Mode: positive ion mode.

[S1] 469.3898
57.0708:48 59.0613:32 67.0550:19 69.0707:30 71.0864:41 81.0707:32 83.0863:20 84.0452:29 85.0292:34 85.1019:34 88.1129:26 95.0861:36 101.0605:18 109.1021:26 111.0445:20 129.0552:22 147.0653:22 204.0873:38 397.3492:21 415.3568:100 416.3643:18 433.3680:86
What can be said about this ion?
Best ion formula, uncertain: C28H53O5+. This scan alone may not settle the call. Observed at 371 s.
Fragment ions: 57.0708 C4H9+; 67.0550 C5H7+; 69.0707 C5H9+; 71.0864 C5H11+; 81.0707 C6H9+; 83.0863 C6H11+; 85.0292 C4H5O2+; 85.1019 C6H13+; 95.0861 C7H11+; 101.0605 C5H9O2+; 109.1021 C8H13+; 111.0445 C6H7O2+; 129.0552 C6H9O3+; 147.0653 C6H11O4+; 397.3492 C28H45O+ (loss of H8O4); 415.3568 C28H47O2+ (loss of 3 H2O); 433.3680 C28H49O3+ (loss of 2 H2O)

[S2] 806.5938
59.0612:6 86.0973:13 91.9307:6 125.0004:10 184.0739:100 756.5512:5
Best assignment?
A weak lead: PC 35:1;O2, C43H84NO10P, [M+H]+. Observed at 353 s.
Fragment ions: 86.0973 C5H12N+; 125.0004 C2H6O4P+

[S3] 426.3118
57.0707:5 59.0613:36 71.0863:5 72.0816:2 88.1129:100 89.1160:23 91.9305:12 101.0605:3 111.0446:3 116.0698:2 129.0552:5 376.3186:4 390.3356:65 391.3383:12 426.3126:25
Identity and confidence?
Neutral losses: HCl to 390.3356. By mass alone: 88.1129 C5H14N+, 71.0863 C5H11+, 59.0613 C2H7N2+. Observed at 377 s.

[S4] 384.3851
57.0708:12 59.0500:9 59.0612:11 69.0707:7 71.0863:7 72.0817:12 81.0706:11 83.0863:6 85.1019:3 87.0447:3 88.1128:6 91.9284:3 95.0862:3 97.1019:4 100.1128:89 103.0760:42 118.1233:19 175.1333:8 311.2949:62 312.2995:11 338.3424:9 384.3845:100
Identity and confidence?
Tentatively Diethylaminoethyl stearate, CCCCCCCCCCCCCCCCCC(=O)OCCN(CC)CC or a related isomer (C24H49NO2, [M+H]+). Class: Fatty Acyls. Observed at 353 s.
Chance of each structure for C24H49NO2 [M+H]+: Diethylaminoethyl stearate, CCCCCCCCCCCCCCCCCC(=O)OCCN(CC)CC (59%); something else (41%)
Fragment ions: 57.0708 C4H9+; 59.0500 C3H7O+; 69.0707 C5H9+; 71.0863 C5H11+; 72.0817 C4H10N+; 81.0706 C6H9+; 83.0863 C6H11+; 88.1128 C5H14N+; 100.1128 C6H14N+; 103.0760 C5H11O2+; 118.1233 C6H16NO+; 311.2949 C20H39O2+ (loss of C4H11N); 338.3424 C22H44NO+ (loss of C2H6O); 384.3845 C24H50NO2+ precursor

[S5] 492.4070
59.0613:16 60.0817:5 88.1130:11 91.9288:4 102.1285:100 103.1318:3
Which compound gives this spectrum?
Best ion formula, uncertain: C30H54NO4+. Observed at 357 s.
Fragment ions: 60.0817 C3H10N+; 88.1130 C5H14N+; 102.1285 C6H16N+

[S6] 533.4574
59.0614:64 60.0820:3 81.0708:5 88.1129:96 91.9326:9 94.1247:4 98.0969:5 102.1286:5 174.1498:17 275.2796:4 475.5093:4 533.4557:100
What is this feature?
The ion is C32H62NaO4+. Another ion of the same compound would help confirm this. Much of the strong signal is not assigned to this ion. Observed at 365 s.

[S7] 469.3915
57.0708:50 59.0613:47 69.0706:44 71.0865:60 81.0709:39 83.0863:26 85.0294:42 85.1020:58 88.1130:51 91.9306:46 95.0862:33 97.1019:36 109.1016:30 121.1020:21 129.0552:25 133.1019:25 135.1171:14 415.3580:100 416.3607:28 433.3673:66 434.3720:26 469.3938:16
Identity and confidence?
Best ion formula, uncertain: C28H53O5+. This scan alone may not settle the call. Observed at 350 s.
Fragment ions: 57.0708 C4H9+; 69.0706 C5H9+; 71.0865 C5H11+; 81.0709 C6H9+; 83.0863 C6H11+; 85.0294 C4H5O2+; 85.1020 C6H13+; 95.0862 C7H11+; 97.1019 C7H13+; 109.1016 C8H13+; 121.1020 C9H13+; 129.0552 C6H9O3+; 133.1019 C10H13+; 135.1171 C10H15+; 415.3580 C28H47O2+ (loss of 3 H2O); 433.3673 C28H49O3+ (loss of 2 H2O); 469.3938 C28H53O5+ precursor

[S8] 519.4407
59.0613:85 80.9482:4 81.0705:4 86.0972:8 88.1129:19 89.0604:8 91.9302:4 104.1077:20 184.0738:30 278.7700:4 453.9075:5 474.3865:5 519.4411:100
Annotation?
By mass alone: 104.1077 C5H14NO+, 89.0604 C4H9O2+, 88.1129 C5H14N+, 86.0972 C5H12N+, 59.0613 C2H7N2+. Often a marker: 104.1077 (choline); isomers are possible. Observed at 363 s.

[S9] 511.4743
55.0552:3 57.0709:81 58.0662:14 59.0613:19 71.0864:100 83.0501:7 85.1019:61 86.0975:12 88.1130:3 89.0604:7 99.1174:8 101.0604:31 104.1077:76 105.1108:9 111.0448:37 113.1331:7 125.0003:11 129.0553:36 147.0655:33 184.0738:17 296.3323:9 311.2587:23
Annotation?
By mass alone: 113.1331 C8H17+, 104.1077 C5H14NO+, 99.1174 C7H15+, 89.0604 C4H9O2+, 86.0975 C5H12N+, 85.1019 C6H13+, 71.0864 C5H11+, 59.0613 C2H7N2+, 58.0662 C3H8N+, 57.0709 C4H9+. Often a marker: 104.1077 (choline); isomers are possible. Observed at 368 s.

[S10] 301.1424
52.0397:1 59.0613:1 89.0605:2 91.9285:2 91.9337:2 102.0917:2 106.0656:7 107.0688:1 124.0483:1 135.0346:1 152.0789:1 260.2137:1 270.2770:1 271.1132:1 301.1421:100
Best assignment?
By mass alone: 106.0656 C7H8N+, 89.0605 C4H9O2+, 59.0613 C2H7N2+. Often a marker: 89.0605 (polyethylene glycol unit); isomers are possible. Observed at 369 s.

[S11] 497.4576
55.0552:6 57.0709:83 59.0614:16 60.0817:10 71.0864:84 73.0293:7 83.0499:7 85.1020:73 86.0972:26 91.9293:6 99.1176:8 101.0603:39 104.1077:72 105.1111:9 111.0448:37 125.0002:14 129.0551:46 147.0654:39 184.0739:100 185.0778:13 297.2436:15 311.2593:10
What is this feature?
By mass alone: 104.1077 C5H14NO+, 99.1176 C7H15+, 86.0972 C5H12N+, 85.1020 C6H13+, 73.0293 C3H5O2+, 71.0864 C5H11+, 60.0817 C3H10N+, 59.0614 C2H7N2+, 57.0709 C4H9+, 55.0552 C4H7+. Often a marker: 104.1077 (choline); isomers are possible. Observed at 372 s.

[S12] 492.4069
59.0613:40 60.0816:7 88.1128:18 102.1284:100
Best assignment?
Best ion formula, uncertain: C30H54NO4+. Observed at 366 s.
Fragment ions: 60.0816 C3H10N+; 88.1128 C5H14N+; 102.1284 C6H16N+

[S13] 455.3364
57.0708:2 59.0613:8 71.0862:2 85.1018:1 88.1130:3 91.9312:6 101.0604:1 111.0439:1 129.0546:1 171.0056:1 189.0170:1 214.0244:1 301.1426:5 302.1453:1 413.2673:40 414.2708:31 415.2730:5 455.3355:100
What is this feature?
Best ion formula, uncertain: C24H48NaO6+. Another ion of the same compound would help confirm this. Observed at 363 s.

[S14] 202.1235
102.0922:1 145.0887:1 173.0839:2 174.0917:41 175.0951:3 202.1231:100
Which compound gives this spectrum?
Tentatively 6-ethoxy-2,4-dimethylquinoline, CCOc1ccc2nc(C)cc(C)c2c1 (C13H15NO, [M+H]+). Class: Quinolines and derivatives. Observed at 353 s.
Chance of each structure for C13H15NO [M+H]+: 6-ethoxy-2,4-dimethylquinoline, CCOc1ccc2nc(C)cc(C)c2c1 (67%); something else (33%)
Fragment ions: 174.0917 C11H12NO+ (loss of C2H4); 202.1231 C13H16NO+ precursor

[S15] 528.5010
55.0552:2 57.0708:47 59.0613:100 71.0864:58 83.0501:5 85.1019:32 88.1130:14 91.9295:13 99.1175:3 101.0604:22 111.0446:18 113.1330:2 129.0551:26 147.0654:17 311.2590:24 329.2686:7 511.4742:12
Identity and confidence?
Ion C32H66NO4+, likely [M+NH4]+ of C32H62O4; structure open. Class: Fatty Acyls. Observed at 370 s.
Chance of each structure for C32H62O4 [M+NH4]+: bis(11-methyldodecyl) hexanedioate, CC(C)CCCCCCCCCCOC(=O)CCCCC(=O)OCCCCCCCCCCC(C)C (16%); ditridecyl hexanedioate, CCCCCCCCCCCCCOC(=O)CCCCC(=O)OCCCCCCCCCCCCC (12%); something else (72%)
Fragment ions: 57.0708 C4H9+; 71.0864 C5H11+; 83.0501 C5H7O+; 85.1019 C6H13+; 101.0604 C5H9O2+; 111.0446 C6H7O2+; 129.0551 C6H9O3+; 147.0654 C6H11O4+; 329.2686 C19H37O4+ (loss of C13H29N); 511.4742 C32H63O4+ (loss of NH3)

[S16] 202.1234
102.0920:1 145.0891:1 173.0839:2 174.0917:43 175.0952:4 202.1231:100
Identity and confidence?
Tentatively 6-ethoxy-2,4-dimethylquinoline, CCOc1ccc2nc(C)cc(C)c2c1 (C13H15NO, [M+H]+). Class: Quinolines and derivatives. Observed at 362 s.
Chance of each structure for C13H15NO [M+H]+: 6-ethoxy-2,4-dimethylquinoline, CCOc1ccc2nc(C)cc(C)c2c1 (67%); something else (33%)
Fragment ions: 174.0917 C11H12NO+ (loss of C2H4); 202.1231 C13H16NO+ precursor

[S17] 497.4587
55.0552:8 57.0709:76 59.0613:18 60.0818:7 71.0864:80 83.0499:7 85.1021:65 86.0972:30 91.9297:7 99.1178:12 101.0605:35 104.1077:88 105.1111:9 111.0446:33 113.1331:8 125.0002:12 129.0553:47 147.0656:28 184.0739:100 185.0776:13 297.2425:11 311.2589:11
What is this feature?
By mass alone: 113.1331 C8H17+, 104.1077 C5H14NO+, 99.1178 C7H15+, 86.0972 C5H12N+, 85.1021 C6H13+, 71.0864 C5H11+, 60.0818 C3H10N+, 59.0613 C2H7N2+, 57.0709 C4H9+, 55.0552 C4H7+. Often a marker: 104.1077 (choline); isomers are possible. Observed at 363 s.

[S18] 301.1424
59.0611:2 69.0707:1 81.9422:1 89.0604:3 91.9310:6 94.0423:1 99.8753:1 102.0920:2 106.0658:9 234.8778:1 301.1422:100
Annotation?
By mass alone: 106.0658 C7H8N+, 89.0604 C4H9O2+, 69.0707 C5H9+, 59.0611 C2H7N2+. Often a marker: 89.0604 (polyethylene glycol unit); isomers are possible. Observed at 351 s.

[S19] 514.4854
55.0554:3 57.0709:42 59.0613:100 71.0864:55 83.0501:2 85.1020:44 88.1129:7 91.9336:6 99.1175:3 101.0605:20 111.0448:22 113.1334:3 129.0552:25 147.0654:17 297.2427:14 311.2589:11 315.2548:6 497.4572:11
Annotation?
Ion C31H64NO4+, likely [M+NH4]+ of C31H60O4; structure open. Class: Fatty Acyls. Observed at 355 s.
Chance of each structure for C31H60O4 [M+NH4]+: 1-O-dodecyl 6-O-tridecyl hexanedioate, CCCCCCCCCCCCCOC(=O)CCCCC(=O)OCCCCCCCCCCCC (11%); CC(C)CCCCCCCCCCOC(=O)CCCCC(=O)OCCCCCCCCCC(C)C (in silico) (4%); something else (85%)
Fragment ions: 57.0709 C4H9+; 71.0864 C5H11+; 85.1020 C6H13+; 101.0605 C5H9O2+; 111.0448 C6H7O2+; 129.0552 C6H9O3+; 147.0654 C6H11O4+; 315.2548 C18H35O4+ (loss of C13H29N); 497.4572 C31H61O4+ (loss of NH3)

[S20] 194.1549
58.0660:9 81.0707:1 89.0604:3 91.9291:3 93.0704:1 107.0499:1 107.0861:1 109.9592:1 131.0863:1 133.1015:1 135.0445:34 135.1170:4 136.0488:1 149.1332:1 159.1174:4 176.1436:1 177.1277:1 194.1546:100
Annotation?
Ion C12H20NO+, likely [M+H]+ of C12H19NO; structure open. Observed at 369 s.

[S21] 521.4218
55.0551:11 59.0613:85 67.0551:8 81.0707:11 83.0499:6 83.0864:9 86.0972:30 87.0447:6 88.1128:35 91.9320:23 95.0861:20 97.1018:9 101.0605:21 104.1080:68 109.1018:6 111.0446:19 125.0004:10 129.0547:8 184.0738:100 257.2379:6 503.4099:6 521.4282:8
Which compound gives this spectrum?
By mass alone: 109.1018 C8H13+, 104.1080 C5H14NO+, 97.1018 C7H13+, 95.0861 C7H11+, 88.1128 C5H14N+, 87.0447 C4H7O2+, 86.0972 C5H12N+, 83.0864 C6H11+, 81.0707 C6H9+, 67.0551 C5H7+, 59.0613 C2H7N2+, 55.0551 C4H7+. Often a marker: 104.1080 (choline); isomers are possible. Observed at 352 s.

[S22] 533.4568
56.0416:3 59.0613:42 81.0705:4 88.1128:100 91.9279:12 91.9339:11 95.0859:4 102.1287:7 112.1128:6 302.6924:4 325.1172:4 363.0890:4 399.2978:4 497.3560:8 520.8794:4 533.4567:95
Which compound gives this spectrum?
Best ion formula, uncertain: C32H62NaO4+. Another ion of the same compound would help confirm this. Much of the strong signal is not assigned to this ion. Observed at 375 s.

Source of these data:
Sample origin: Homo sapiens
Mass spectrometer: Q-Exactive
Preparation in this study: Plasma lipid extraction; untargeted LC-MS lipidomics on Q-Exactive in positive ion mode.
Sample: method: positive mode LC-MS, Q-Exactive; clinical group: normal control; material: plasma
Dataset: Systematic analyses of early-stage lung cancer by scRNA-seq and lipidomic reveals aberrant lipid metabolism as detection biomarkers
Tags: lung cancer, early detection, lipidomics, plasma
